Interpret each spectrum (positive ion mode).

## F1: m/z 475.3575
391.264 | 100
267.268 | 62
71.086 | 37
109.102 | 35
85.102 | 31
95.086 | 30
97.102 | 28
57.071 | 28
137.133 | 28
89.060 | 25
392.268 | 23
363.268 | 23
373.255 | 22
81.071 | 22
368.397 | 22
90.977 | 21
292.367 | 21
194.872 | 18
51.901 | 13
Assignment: Not annotated. It comes off at 25.7 min. Collision energy 30.

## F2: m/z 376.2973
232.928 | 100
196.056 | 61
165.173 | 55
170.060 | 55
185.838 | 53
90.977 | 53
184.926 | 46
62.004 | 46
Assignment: Composition C22H43KNO+; not identified further. This ion alone may not settle the call. Much of the strong signal is not assigned to this ion. It comes off at 25.9 min. Collision energy 30.

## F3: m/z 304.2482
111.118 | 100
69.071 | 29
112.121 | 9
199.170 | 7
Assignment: [M+NH4]+ of C16H30O4, probably 2,2,4-Trimethyl-1,3-pentadienol diisobutyrate, CC(C)C(=O)OCC(C)(C)C(OC(=O)C(C)C)C(C)C. Likely class: Carboxylic acids and derivatives. Estimated probability 0.87. It comes off at 25.7 min. Collision energy 30.
Candidates for C16H30O4 [M+NH4]+, with the chance of each: 2,2,4-Trimethyl-1,3-pentadienol diisobutyrate, CC(C)C(=O)OCC(C)(C)C(OC(=O)C(C)C)C(C)C 0.87; (3-butanoyloxy-2,2,4-trimethylpentyl) butanoate, CCCC(=O)OCC(C)(C)C(OC(=O)CCC)C(C)C 0.04; other 0.09
Peaks: 199.170 C12H23O2+; 111.118 C8H15+; 69.071 C5H9+

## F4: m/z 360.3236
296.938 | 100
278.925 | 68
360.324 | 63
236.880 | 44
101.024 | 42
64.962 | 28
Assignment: Composition C22H43NNaO+; not identified further. This ion alone may not settle the call. Much of the strong signal is not assigned to this ion. It comes off at 25.9 min. Collision energy 30.

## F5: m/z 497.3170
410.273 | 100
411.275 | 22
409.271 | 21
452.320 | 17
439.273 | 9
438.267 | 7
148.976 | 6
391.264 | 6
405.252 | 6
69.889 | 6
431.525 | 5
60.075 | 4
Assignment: Tentative formulas, best first: C33H41N2O2+, score 0.08. It comes off at 25.9 min. Collision energy 30.

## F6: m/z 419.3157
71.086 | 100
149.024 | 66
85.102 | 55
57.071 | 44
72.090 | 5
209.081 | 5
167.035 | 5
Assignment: Ion C26H43O4+, likely [M+H]+ of C26H42O4; structure open. Likely class: Benzene and substituted derivatives. Estimated probability 0.98. It comes off at 25.7 min. Collision energy 30.
Candidates for C26H42O4 [M+H]+, with the chance of each: Diisononyl phthalate, CC(C)CCCCCCOC(=O)c1ccccc1C(=O)OCCCCCCC(C)C 0.30; Bis(3,5,5-trimethylhexyl) phthalate, CC(CCOC(=O)c1ccccc1C(=O)OCCC(C)CC(C)(C)C)CC(C)(C)C 0.05; bis(2,4-dimethylheptyl) benzene-1,2-dicarboxylate, CCCC(C)CC(C)COC(=O)c1ccccc1C(=O)OCC(C)CC(C)CCC 0.03; other 0.62
Peaks: 209.081 C11H13O4+; 167.035 C8H7O4+; 149.024 C8H5O3+; 85.102 C6H13+; 71.086 C5H11+; 57.071 C4H9+

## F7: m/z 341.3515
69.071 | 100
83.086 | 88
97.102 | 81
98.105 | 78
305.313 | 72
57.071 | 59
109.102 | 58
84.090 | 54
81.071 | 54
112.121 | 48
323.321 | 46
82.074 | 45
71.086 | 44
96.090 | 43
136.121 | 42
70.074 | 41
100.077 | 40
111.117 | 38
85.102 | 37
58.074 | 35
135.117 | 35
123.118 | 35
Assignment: Unassigned. It comes off at 26.0 min. Collision energy 30.

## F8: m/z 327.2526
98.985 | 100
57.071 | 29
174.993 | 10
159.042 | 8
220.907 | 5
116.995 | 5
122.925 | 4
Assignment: Composition C19H35O4+; not identified further. May be an in-source fragment. Much of the strong signal is not assigned to this ion. The spectrum may be mixed. It comes off at 25.6 min. Collision energy 30.

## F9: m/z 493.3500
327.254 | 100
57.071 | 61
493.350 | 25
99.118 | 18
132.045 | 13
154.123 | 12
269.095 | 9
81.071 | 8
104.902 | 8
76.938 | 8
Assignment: Ion formula probably C27H50NaO6+. It comes off at 25.6 min. Collision energy 30.
Peaks: 493.350 precursor; 327.254 C19H35O4+; 99.118 C7H15+; 57.071 C4H9+

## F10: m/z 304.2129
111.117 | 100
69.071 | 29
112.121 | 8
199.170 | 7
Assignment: Not annotated. The spectrum may be mixed. It comes off at 25.8 min. Collision energy 30.

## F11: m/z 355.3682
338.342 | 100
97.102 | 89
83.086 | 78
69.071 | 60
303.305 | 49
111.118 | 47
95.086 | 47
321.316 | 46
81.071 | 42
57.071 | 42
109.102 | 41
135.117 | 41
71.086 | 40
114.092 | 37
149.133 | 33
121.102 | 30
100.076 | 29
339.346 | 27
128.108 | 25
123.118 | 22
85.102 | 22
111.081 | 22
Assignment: A weak lead: FA 22:1 amide, C22H43NO, [M+NH4]+. Estimated probability 0.85. It comes off at 25.9 min. Collision energy 30.
Peaks: 338.342 C22H44NO+; 149.133 C11H17+; 135.117 C10H15+; 128.108 C7H14NO+; 123.118 C9H15+; 121.102 C9H13+; 114.092 C6H12NO+; 111.118 C8H15+; 111.081 C7H11O+; 109.102 C8H13+; 100.076 C5H10NO+; 97.102 C7H13+; 95.086 C7H11+; 85.102 C6H13+; 83.086 C6H11+; 81.071 C6H9+; 71.086 C5H11+; 69.071 C5H9+; 57.071 C4H9+

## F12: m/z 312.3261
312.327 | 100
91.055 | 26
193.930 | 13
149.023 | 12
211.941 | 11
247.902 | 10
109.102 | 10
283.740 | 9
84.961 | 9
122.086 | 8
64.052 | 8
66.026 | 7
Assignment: Ion formula probably C20H42NO+. This scan alone may not settle the call. It comes off at 25.6 min. Collision energy 30.

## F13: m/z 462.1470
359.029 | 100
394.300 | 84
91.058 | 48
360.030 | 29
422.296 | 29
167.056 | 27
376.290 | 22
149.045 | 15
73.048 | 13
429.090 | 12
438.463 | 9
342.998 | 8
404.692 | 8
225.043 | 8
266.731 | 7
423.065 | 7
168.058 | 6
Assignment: Reads as siloxane background ion. Estimated probability 0.95. It comes off at 25.8 min. Collision energy 30.

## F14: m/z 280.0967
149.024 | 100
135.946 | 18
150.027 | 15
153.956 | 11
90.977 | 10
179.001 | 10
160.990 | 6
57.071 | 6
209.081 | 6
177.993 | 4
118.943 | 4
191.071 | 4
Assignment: Tentative formulas, best first: C17H14NO3+, score 0.51. If right, neutral C17H13NO3, [M+H]+. Under C17H14NO3+: assigned ions: 191.071 C11H11O3+, 149.024 C8H5O3+. It comes off at 25.8 min. Collision energy 30.

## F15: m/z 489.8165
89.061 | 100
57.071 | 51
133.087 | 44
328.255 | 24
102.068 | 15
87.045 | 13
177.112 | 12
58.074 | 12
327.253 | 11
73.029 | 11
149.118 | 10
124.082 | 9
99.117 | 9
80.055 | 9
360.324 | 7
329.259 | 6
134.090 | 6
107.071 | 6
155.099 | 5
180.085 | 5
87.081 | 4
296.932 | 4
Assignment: Unknown. The spectrum may be mixed. It comes off at 25.9 min. Collision energy 30.

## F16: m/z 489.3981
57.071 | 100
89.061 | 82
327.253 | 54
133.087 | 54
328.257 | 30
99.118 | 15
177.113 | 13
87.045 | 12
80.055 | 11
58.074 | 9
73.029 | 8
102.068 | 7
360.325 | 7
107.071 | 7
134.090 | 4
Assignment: Unknown. The spectrum may be mixed. It comes off at 25.9 min. Collision energy 30.

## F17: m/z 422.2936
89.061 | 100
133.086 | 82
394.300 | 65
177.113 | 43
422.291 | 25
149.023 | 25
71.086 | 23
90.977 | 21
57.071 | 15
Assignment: Mass differences fit CO to 394.300. It comes off at 25.8 min. Collision energy 30.

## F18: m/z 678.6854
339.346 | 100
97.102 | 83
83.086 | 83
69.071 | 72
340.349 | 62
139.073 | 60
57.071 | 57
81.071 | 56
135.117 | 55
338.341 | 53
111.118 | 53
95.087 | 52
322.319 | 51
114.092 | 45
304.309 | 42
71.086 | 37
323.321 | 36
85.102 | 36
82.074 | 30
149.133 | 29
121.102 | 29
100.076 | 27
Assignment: Not annotated. It comes off at 25.9 min. Collision energy 30.

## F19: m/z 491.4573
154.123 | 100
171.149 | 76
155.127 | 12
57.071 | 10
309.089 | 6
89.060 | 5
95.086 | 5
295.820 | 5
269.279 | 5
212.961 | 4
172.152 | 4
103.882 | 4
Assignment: Ion C31H59N2O2+, likely [M+H]+ of C31H58N2O2; structure open. Estimated probability 0.83. It comes off at 25.7 min. Collision energy 30.
Peaks: 171.149 C9H19N2O+; 154.123 C9H16NO+; 95.086 C7H11+; 57.071 C4H9+

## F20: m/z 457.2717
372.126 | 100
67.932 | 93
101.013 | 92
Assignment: Composition C26H42KO4+; not identified further. This ion alone may not settle the call. It comes off at 25.7 min. Collision energy 30.

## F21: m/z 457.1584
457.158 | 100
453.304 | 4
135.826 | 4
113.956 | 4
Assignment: Composition C21H26N2NaO8+; not identified further. This ion alone may not settle the call. The spectrum may be mixed. It comes off at 25.7 min. Collision energy 30.

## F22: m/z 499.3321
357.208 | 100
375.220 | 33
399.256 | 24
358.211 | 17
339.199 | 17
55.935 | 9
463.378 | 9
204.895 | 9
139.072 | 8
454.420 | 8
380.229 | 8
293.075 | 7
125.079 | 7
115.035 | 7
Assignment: Tentative formulas, best first: C25H47N4O4S+, score 0.32. It comes off at 25.7 min. Collision energy 30.

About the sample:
Species named by the depositors: Reticulitermes speratus
Acquired on: Q Exactive
Run details: organism: Reticulitermes speratus; isolate: SMC_MT552; tissue: Soldier midgut content
